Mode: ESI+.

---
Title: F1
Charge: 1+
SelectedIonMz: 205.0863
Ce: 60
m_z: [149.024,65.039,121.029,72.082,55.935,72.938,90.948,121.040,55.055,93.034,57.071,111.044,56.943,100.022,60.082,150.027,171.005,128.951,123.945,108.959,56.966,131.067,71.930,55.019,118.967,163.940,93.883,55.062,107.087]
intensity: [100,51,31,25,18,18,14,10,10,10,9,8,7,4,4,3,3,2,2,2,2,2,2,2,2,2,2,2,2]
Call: [M+H-H2O]+ of C12H14O4; probably Monobutyl phthalate, CCCCOC(=O)c1ccccc1C(=O)O or a near isomer. Likely class: Benzene and substituted derivatives. Confidence 0.90. It comes off at 120 s.
Structure candidates for C12H14O4 [M+H-H2O]+, most likely first: Monobutyl phthalate, CCCCOC(=O)c1ccccc1C(=O)O, p=0.46; something else, p=0.54
Assigned peaks: 55.055 = C4H7+; 57.071 = C4H9+; 65.039 = C5H5+; 93.034 = C6H5O+; 111.044 = C6H7O2+; 121.029 = C7H5O2+; 149.024 = C8H5O3+

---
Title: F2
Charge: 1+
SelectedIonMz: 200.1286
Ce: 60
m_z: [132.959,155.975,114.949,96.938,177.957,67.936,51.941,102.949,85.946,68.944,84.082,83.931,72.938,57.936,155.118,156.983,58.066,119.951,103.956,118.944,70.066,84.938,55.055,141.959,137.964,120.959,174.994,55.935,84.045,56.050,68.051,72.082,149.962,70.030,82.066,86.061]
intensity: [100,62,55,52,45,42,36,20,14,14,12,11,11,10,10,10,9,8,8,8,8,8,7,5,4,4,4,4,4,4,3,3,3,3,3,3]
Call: Best ion formula, uncertain: C10H18NO3+. This ion alone may not settle the call. Much of the strong signal is not assigned to this ion. The spectrum may be mixed. It comes off at 133 s.

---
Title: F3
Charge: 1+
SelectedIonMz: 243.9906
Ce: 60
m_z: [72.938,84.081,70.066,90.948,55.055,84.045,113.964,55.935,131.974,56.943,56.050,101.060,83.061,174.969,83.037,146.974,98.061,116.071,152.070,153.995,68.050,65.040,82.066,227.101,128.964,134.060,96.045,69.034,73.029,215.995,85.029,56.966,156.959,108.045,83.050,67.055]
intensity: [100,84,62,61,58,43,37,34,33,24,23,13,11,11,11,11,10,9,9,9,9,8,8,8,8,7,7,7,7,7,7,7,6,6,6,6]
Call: Fragments with one fitting formula: 108.045 C6H6NO+, 85.029 C4H5O2+, 69.034 C4H5O+. It comes off at 143 s.

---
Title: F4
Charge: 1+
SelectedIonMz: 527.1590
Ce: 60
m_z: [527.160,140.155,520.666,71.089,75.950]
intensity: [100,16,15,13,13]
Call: Best ion formula, uncertain: C18H32NaO16+. It comes off at 101 s.

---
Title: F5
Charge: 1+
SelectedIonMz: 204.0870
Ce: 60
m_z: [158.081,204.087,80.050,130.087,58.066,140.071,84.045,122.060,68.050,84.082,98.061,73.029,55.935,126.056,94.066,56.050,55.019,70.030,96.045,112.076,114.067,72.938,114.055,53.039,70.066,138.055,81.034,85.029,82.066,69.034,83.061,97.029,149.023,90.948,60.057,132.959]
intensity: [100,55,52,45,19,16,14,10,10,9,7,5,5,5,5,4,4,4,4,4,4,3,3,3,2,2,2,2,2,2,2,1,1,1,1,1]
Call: Ion C8H14NO5+, likely [M+H]+ of C8H13NO5; structure open. A better scan would help confirm this. Confidence 0.85. It comes off at 80 s.
Assigned peaks: 56.050 = C3H6N+; 58.066 = C3H8N+; 68.050 = C4H6N+; 73.029 = C3H5O2+; 80.050 = C5H6N+; 84.045 = C4H6NO+; 84.082 = C5H10N+; 94.066 = C6H8N+; 98.061 = C5H8NO+; 122.060 = C7H8NO+; 126.056 = C6H8NO2+; 130.087 = C6H12NO2+; 140.071 = C7H10NO2+; 158.081 = C7H12NO3+; 204.087 = C8H14NO5+ precursor

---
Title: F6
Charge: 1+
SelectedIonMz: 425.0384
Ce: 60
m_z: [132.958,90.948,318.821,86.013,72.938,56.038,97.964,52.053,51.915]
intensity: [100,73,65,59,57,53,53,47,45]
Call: Reads as inorganic or metal-containing ion. Confidence 0.65. It comes off at 111 s.

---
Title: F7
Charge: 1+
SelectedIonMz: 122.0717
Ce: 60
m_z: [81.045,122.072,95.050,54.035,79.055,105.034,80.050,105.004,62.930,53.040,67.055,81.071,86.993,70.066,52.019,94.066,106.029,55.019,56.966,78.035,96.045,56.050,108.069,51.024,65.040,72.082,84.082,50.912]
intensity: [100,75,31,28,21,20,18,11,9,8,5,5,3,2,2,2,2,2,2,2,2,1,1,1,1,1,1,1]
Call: The ion is C6H8N3+. A better scan would help confirm this. Confidence 0.93. It comes off at 86 s.
Structure candidates for C6H9N3O [M+H-H2O]+, most likely first: 4-Amino-5-hydroxymethyl-2-methylpyrimidine, Cc1ncc(CO)c(=N)[nH]1, p=0.29; something else, p=0.71
Assigned peaks: 53.040 = C4H5+; 54.035 = C3H4N+; 67.055 = C5H7+; 80.050 = C5H6N+; 81.045 = C4H5N2+; 122.072 = C6H8N3+ precursor

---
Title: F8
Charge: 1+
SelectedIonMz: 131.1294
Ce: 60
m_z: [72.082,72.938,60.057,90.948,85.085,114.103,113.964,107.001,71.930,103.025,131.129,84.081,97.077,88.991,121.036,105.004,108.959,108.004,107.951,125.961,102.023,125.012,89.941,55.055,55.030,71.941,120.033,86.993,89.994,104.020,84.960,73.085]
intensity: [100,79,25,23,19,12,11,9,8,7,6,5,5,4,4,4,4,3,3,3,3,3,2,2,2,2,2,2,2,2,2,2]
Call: Tentatively Agmatine, N=C(N)NCCCCN (C5H14N4, [M+H]+). Likely class: Organonitrogen compounds. Confidence 0.63. It comes off at 67 s.
Structure candidates for C5H14N4 [M+H]+, most likely first: Agmatine, N=C(N)NCCCCN, p=0.63; something else, p=0.37
Assigned peaks: 72.082 = C4H10N+; 114.103 = C5H12N3+; 131.129 = C5H15N4+ precursor

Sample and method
Species: Rattus norvegicus
Instrument: Thermo Q Exactive Orbitrap
Health: healthy control
Treatment: normal saline (control)
Material: feces
Run details: sample source: normal saline; chromatography: Reversed phase; ACQUITY UPLC HSS T3 (100 x 2.1mm, 1.8um); duration: 2 weeks
Title: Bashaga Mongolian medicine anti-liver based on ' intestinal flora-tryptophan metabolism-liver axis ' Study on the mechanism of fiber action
